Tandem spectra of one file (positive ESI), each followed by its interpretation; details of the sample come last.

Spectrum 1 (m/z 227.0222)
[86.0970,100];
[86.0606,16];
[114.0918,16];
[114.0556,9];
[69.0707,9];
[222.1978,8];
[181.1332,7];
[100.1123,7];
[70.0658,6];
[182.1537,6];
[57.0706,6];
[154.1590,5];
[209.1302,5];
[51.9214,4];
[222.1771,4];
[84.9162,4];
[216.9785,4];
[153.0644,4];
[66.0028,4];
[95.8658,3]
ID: Formula: undetermined. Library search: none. Observed at 3 s.

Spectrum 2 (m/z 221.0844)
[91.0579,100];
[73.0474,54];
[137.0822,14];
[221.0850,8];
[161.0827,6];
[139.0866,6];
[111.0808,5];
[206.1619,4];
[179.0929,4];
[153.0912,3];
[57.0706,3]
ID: Likely metal adduct ion. Observed at 4 s.

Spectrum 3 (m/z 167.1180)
[125.0823,100];
[167.1180,89] (precursor);
[139.1230,50] (C8H15N2+ (CO lost));
[84.0814,33] (C5H10N+ (C4H5NO lost));
[70.0659,23] (C4H8N+ (C5H7NO lost));
[125.0713,18] (C6H9N2O+ (C3H6 lost));
[139.0867,17] (C7H11N2O+ (C2H4 lost));
[68.0501,13] (C4H6N+ (C5H9NO lost));
[82.0656,13] (C5H8N+ (C4H7NO lost));
[111.0668,9];
[122.0967,7] (C8H12N+ (CH3NO lost));
[72.0814,7] (C4H10N+ (C5H5NO lost));
[150.0913,6] (C9H12NO+ (NH3 lost));
[84.0448,6] (C4H6NO+ (C5H9N lost));
[79.0546,6] (C6H7+ (C3H8N2O lost));
[55.0549,5] (C4H7+);
[139.0759,5];
[160.8842,4];
[111.0920,4];
[116.9065,4]
ID: Ion formula C9H15N2O+; adduct and structure open. Observed at 5 s.

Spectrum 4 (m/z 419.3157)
[71.0862,100] (C5H11+);
[149.0235,81] (C8H5O3+);
[57.0706,49] (C4H9+);
[85.1017,43] (C6H13+);
[221.7931,5];
[221.8125,4];
[162.0403,4];
[71.0106,3]
ID: Ion C26H43O4+, likely [M+H]+ of C26H42O4; structure open. Class: Benzene and substituted derivatives. Observed at 9 s.
Structure candidates for C26H42O4 [M+H]+, most likely first: 30% Diisononyl phthalate, CC(C)CCCCCCOC(=O)c1ccccc1C(=O)OCCCCCCC(C)C; 5% Bis(3,5,5-trimethylhexyl) phthalate, CC(CCOC(=O)c1ccccc1C(=O)OCCC(C)CC(C)(C)C)CC(C)(C)C; 3% bis(2,4-dimethylheptyl) benzene-1,2-dicarboxylate, CCCC(C)CC(C)COC(=O)c1ccccc1C(=O)OCC(C)CC(C)CCC; 62% something else

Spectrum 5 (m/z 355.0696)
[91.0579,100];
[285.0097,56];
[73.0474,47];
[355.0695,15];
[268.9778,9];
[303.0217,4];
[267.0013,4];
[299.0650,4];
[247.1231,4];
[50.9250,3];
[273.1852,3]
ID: Likely siloxane background ion. Observed at 10 s.

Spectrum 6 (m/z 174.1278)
[174.1279,100] (precursor);
[88.0221,20];
[132.0810,20] (C9H10N+ (C3H6 lost));
[146.0602,7];
[118.0652,6] (C8H8N+ (C4H8 lost));
[159.1043,6] (C11H13N+•);
[167.0560,6];
[145.0890,5] (C10H11N+•);
[158.0965,5] (C11H12N+ (CH4 lost));
[93.0375,3];
[71.0607,3];
[91.0552,3] (C7H7+ (C5H9N lost));
[132.1763,2]
ID: Tentatively 2,2,4-Trimethyl-1,2-dihydroquinoline, CC1=CC(C)(C)Nc2ccccc21 (C12H15N, [M+H]+). Observed at 15 s.
Structure candidates for C12H15N [M+H]+, most likely first: 66% 2,2,4-Trimethyl-1,2-dihydroquinoline, CC1=CC(C)(C)Nc2ccccc21; 34% something else

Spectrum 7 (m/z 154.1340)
[57.0455,100] (C2H5N2+ (C6H11N lost));
[154.1340,69] (precursor);
[98.0718,41] (C4H8N3+ (C4H8 lost));
[70.0658,25] (C4H8N+ (C4H8N2 lost));
[57.0707,15] (C4H9+ (C4H7N3 lost));
[113.1077,15] (C6H13N2+ (C2H3N lost));
[96.0812,5] (C6H10N+ (C2H6N2 lost));
[71.0610,4]
ID: Ion C8H16N3+, likely [M+H]+ of C8H15N3; structure open. Observed at 17 s.

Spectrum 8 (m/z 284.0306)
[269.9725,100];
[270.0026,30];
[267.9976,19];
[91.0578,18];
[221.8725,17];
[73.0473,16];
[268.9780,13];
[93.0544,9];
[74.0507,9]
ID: Likely inorganic or metal-containing ion. A better scan would help confirm this. Observed at 20 s.

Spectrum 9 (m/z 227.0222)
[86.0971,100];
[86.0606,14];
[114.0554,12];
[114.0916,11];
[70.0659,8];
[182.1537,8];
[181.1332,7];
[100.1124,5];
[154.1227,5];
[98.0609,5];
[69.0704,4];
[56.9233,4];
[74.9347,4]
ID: Formula: undetermined. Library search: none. Observed at 24 s.

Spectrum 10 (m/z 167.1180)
[125.0822,100];
[167.1179,83] (precursor);
[139.1231,53] (C8H15N2+ (CO lost));
[84.0814,32] (C5H10N+ (C4H5NO lost));
[139.0866,27] (C7H11N2O+ (C2H4 lost));
[70.0659,20] (C4H8N+ (C5H7NO lost));
[68.0502,18] (C4H6N+ (C5H9NO lost));
[125.0714,17] (C6H9N2O+ (C3H6 lost));
[82.0656,12] (C5H8N+ (C4H7NO lost));
[72.0815,8] (C4H10N+ (C5H5NO lost));
[111.0667,8];
[150.0918,7] (C9H12NO+ (NH3 lost));
[79.0548,7] (C6H7+ (C3H8N2O lost));
[86.0604,4] (C4H8NO+ (C5H7N lost));
[149.1068,4] (C9H13N2+ (H2O lost));
[107.0859,4] (C8H11+ (CH4N2O lost));
[55.0551,4];
[84.0448,4];
[111.0919,4];
[125.1069,3];
[151.9204,3]
ID: Ion formula C9H15N2O+; adduct and structure open. Observed at 26 s.

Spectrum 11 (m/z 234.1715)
[161.0822,100] (C8H9N4+ (C4H11N lost));
[227.0223,99];
[137.0824,66] (C6H9N4+ (C6H11N lost));
[211.0276,53];
[57.0705,37] (C4H9+);
[178.1084,34] (C8H12N5+ (C4H8 lost));
[95.0606,23] (C5H7N2+);
[234.1696,17] (precursor);
[229.0007,13];
[179.0924,12];
[69.0455,8] (C3H5N2+);
[120.0805,7] (C8H10N+);
[121.0839,7];
[120.0555,6] (C6H6N3+);
[194.1432,6];
[88.0215,6]
ID: Ion C12H20N5+, likely [M+H]+ of C12H19N5; structure open. Observed at 27 s.

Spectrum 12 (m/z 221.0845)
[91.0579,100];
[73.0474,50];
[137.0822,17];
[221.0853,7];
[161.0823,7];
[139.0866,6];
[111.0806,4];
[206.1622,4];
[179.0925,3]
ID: Likely metal adduct ion. Observed at 27 s.

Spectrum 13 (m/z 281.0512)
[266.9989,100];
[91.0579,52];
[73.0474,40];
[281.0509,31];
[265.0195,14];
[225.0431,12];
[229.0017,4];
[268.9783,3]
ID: Likely siloxane background ion. Observed at 29 s.

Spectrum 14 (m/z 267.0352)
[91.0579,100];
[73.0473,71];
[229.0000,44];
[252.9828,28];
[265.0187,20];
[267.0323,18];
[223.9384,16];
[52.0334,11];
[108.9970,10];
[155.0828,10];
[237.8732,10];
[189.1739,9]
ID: Reads as iron adduct ion (FeC8H19O4S+). A better scan would help confirm this. Observed at 31 s.

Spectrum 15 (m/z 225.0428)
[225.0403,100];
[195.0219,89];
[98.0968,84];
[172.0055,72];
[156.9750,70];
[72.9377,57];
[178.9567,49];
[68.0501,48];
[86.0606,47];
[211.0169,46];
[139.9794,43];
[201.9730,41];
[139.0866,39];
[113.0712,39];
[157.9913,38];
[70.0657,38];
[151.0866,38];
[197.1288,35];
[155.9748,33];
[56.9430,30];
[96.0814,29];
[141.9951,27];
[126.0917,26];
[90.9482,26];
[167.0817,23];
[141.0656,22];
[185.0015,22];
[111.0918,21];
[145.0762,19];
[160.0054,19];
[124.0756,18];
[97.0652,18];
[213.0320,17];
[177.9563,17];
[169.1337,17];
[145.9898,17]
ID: Losses from the precursor: HPO3 to 145.0762. Small ions: 145.0762 C9H9N2+, 124.0756 C7H10NO+, 113.0712 C5H9N2O+, 97.0652 C6H9O+, 86.0606 C4H8NO+, 70.0657 C4H8N+. Formula: undetermined. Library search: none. Observed at 31 s.

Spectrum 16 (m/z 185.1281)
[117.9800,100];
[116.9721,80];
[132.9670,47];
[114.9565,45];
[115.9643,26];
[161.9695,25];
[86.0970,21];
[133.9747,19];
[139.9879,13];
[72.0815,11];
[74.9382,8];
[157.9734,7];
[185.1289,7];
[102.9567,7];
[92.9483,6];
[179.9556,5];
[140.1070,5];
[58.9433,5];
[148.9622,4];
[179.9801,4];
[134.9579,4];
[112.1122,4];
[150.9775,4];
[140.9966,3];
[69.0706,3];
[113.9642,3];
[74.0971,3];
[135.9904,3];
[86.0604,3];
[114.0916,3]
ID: Best ion formula, uncertain: C9H17N2O2+. A better scan would help confirm this. Some main peaks are unassigned, so the spectrum may be mixed. Observed at 32 s.

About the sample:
Source: Bacillus subtilis
Treatment: sulfamethoxazole
Study: ChemProp2-Xenobiotic Metabolism
